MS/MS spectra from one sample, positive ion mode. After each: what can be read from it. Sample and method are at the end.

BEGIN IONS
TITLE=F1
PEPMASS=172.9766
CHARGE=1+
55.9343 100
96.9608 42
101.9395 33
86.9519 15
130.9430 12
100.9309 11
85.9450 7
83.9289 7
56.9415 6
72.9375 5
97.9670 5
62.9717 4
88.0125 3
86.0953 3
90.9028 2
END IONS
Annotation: Likely inorganic or metal-containing ion. Estimated probability 0.80. Eluted at 191 s.

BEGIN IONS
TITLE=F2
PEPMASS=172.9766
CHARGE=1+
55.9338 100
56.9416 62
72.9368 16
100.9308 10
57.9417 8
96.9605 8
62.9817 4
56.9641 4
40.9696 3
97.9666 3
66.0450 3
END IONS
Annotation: Likely inorganic or metal-containing ion. Estimated probability 0.80. Eluted at 189 s.

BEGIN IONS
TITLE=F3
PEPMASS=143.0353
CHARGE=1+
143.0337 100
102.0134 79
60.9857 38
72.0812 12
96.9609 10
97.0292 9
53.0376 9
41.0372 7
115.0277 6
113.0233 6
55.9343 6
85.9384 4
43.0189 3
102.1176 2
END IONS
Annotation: Neutral losses: CH2O2 to 97.0292. By mass alone: 113.0233 C5H5O3+. Formula: undetermined. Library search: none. Eluted at 192 s.

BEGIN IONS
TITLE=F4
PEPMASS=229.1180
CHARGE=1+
55.0541 100 C4H7+
86.0953 74 C5H12N+
113.0350 51 C4H5N2O2+
84.0803 50 C5H10N+
69.0688 49 C5H9+
43.0166 48
44.0491 45 C2H6N+
85.0390 41 C3H5N2O+
70.0639 41
124.0759 38 C7H10NO+
57.0555 37
125.1077 33 C7H13N2+
45.0435 21
108.0681 19 C6H8N2+•
108.9864 13
55.9322 12
55.9439 3
END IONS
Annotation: Best ion formula, uncertain: C10H17N2O4+. Estimated probability 0.80. Eluted at 188 s.

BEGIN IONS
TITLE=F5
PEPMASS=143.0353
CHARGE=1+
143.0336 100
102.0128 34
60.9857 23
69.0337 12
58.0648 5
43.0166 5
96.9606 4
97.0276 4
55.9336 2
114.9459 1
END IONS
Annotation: By mass alone: 69.0337 C4H5O+. Formula: undetermined. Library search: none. Eluted at 183 s.

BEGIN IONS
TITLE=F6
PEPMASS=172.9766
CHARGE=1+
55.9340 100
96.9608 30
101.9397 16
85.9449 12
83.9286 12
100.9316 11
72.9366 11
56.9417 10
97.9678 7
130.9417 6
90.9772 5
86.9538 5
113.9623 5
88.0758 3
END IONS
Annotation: Likely inorganic or metal-containing ion. Estimated probability 0.80. Eluted at 188 s.

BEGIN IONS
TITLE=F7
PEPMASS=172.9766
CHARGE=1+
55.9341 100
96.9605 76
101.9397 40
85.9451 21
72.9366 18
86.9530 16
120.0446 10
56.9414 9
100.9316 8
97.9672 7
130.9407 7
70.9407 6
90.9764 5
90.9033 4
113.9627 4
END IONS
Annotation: Likely inorganic or metal-containing ion. Estimated probability 0.80. Eluted at 186 s.

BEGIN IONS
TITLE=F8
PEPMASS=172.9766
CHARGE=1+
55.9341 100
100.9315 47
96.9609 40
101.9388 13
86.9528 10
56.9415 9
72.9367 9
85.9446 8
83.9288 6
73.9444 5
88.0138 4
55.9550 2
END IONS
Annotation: Likely inorganic or metal-containing ion. Estimated probability 0.80. Eluted at 184 s.

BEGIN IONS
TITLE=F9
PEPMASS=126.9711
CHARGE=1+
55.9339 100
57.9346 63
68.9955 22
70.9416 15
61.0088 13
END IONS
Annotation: Likely inorganic or metal-containing ion. Estimated probability 0.65. Eluted at 190 s.

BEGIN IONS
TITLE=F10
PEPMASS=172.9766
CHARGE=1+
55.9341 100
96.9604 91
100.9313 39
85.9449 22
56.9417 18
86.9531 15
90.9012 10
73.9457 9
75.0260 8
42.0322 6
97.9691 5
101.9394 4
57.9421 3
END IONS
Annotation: Likely inorganic or metal-containing ion. Estimated probability 0.80. Eluted at 182 s.

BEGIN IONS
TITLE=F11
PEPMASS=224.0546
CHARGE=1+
77.0390 100 C6H5+
65.0380 74 C5H5+
43.0175 61 C2H3O+
108.0437 39 C6H6NO+
58.0632 25
56.9418 25
94.0650 21 C6H8N+
121.0266 15
51.9390 15
119.0463 14
93.0694 14 C7H9+
60.0801 12
103.0524 11
92.0472 10
118.0275 10 C7H4NO+
90.0332 7 C6H4N+
95.0475 5
136.0399 5 C7H6NO2+ (loss of C3H4O3)
END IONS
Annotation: Best ion formula, uncertain: C10H10NO5+. This scan alone may not settle the call. Estimated probability 0.82. Eluted at 181 s.
Candidates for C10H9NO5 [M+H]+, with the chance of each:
- 2-(2-carboxyacetamido)benzoic acid, O=C(O)CC(=O)Nc1ccccc1C(=O)O: 18%
- 5-acetamidobenzene-1,3-dicarboxylic acid, CC(=O)Nc1cc(C(=O)O)cc(C(=O)O)c1: 11%
- not listed: 71%

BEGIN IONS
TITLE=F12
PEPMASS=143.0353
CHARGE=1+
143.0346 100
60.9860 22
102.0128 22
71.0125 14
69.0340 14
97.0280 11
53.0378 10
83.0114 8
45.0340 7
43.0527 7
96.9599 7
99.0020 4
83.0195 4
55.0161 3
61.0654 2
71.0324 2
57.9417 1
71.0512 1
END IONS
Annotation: Neutral losses: C2H2O3 to 69.0340. By mass alone: 97.0280 C5H5O2+, 71.0125 C3H3O2+. Formula: undetermined. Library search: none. Eluted at 189 s.

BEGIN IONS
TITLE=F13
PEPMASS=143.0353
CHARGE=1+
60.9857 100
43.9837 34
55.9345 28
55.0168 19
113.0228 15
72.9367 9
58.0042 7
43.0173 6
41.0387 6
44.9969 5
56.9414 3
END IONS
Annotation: By mass alone: 113.0228 C5H5O3+, 43.0173 C2H3O+, 41.0387 C3H5+. Formula: undetermined. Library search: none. Eluted at 183 s.

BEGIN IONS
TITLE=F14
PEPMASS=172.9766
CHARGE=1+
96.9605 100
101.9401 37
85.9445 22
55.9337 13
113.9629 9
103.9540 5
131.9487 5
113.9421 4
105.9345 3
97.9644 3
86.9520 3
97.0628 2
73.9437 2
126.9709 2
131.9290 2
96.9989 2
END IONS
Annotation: Likely inorganic or metal-containing ion. Estimated probability 0.80. Eluted at 186 s.

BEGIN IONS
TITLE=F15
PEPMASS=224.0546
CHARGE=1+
93.0698 100 C7H9+
164.0332 81 C8H6NO3+ (loss of C2H4O2)
165.0549 54 C9H9O3+ (loss of CHNO2)
43.0168 43 C2H3O+
77.0388 37 C6H5+
138.9962 34
58.0647 27
146.0234 25
136.0747 20 C8H10NO+ (loss of C2O4)
72.9369 20
137.9616 18
79.0540 16 C6H7+
97.9442 15
123.0421 14
118.0272 12
121.0640 11 C8H9O+
120.0427 7
141.9346 7
END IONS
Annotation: Best ion formula, uncertain: C10H10NO5+. Estimated probability 0.57. Eluted at 184 s.
Candidates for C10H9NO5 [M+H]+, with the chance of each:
- 3-acetamidophthalic acid, CC(=O)Nc1cccc(C(=O)O)c1C(=O)O: 20%
- not listed: 80%

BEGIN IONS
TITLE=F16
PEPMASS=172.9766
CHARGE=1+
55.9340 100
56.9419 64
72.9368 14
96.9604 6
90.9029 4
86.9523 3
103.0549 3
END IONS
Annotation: Likely inorganic or metal-containing ion. Estimated probability 0.80. Eluted at 185 s.

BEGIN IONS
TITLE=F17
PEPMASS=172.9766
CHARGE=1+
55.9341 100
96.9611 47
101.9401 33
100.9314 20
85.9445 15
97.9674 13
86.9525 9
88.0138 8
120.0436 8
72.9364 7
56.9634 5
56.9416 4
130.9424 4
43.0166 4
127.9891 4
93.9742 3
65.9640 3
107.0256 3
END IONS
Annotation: Likely inorganic or metal-containing ion. Estimated probability 0.80. Eluted at 181 s.

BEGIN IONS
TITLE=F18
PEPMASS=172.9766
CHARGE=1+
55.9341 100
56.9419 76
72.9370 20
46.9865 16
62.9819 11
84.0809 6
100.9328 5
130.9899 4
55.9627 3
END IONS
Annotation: Likely inorganic or metal-containing ion. Estimated probability 0.80. Eluted at 191 s.

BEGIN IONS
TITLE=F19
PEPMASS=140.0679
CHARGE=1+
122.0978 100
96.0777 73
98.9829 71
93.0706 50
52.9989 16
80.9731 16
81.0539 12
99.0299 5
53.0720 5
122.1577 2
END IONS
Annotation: Best ion formula, uncertain: C5H11NNaO2+. This scan alone may not settle the call. Some main peaks are unassigned, so the spectrum may be mixed. Eluted at 190 s.

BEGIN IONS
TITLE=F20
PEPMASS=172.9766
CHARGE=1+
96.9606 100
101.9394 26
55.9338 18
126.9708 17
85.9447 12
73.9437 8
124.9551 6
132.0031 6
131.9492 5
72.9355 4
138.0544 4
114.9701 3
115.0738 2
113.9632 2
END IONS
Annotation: Likely inorganic or metal-containing ion. Estimated probability 0.80. Eluted at 189 s.

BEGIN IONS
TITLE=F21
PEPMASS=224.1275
121.0651 100 C8H9O+
165.0552 74 C9H9O3+ (loss of C3H9N)
79.0539 64 C6H7+
91.0547 40 C7H7+
93.0687 28 C7H9+
107.0594 19
97.9430 18
182.9621 18
77.0365 18
120.0050 14
56.9414 12
43.0186 10 C2H3O+
178.0456 9
58.0650 9 C3H8N+
224.1294 8 C12H18NO3+ precursor
182.9752 6
141.9329 3
91.1005 3
END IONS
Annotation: Ion formula C12H18NO3+; adduct and structure open. This scan alone may not settle the call. Estimated probability 0.95. Eluted at 191 s.

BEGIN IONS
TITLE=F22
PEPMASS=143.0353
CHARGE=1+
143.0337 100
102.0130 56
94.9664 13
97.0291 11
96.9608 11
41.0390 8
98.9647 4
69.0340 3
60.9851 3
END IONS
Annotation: Neutral losses: CH2O2 to 97.0291. By mass alone: 41.0390 C3H5+. Formula: undetermined. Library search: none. Eluted at 186 s.

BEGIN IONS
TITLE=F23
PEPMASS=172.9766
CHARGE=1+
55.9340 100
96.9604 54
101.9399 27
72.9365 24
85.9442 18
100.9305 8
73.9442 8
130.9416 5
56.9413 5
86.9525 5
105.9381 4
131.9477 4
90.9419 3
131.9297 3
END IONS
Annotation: Likely inorganic or metal-containing ion. Estimated probability 0.80. Eluted at 189 s.

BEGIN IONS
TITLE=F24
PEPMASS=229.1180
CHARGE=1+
85.0396 100 C3H5N2O+
70.0294 65 C3H4NO+
84.0804 56 C5H10N+
41.0381 35 C3H5+
113.1067 31 C6H13N2+
96.0809 29 C6H10N+
73.0400 24 C2H5N2O+
125.1068 19 C7H13N2+
103.0521 16
69.0699 10 C5H9+
86.0353 5
84.1155 3
73.0576 3
70.0701 3
86.0951 3
113.1486 2
END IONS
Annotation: Best ion formula, uncertain: C10H17N2O4+. Estimated probability 0.79. Eluted at 186 s.

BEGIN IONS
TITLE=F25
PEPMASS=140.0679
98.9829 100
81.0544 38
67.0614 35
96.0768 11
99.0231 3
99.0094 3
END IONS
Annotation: Best ion formula, uncertain: C5H11NNaO2+. This scan alone may not settle the call. Some main peaks are unassigned, so the spectrum may be mixed. Eluted at 187 s.

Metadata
Source: Aspergillus section Flavi
Acquired on: Agilent Quadrupole Time-of-Flight LC/MS
Material: agar culture plugs
Time: 7 days
Extract: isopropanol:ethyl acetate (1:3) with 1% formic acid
Medium: Czapek yeast agar (CYA)
Project: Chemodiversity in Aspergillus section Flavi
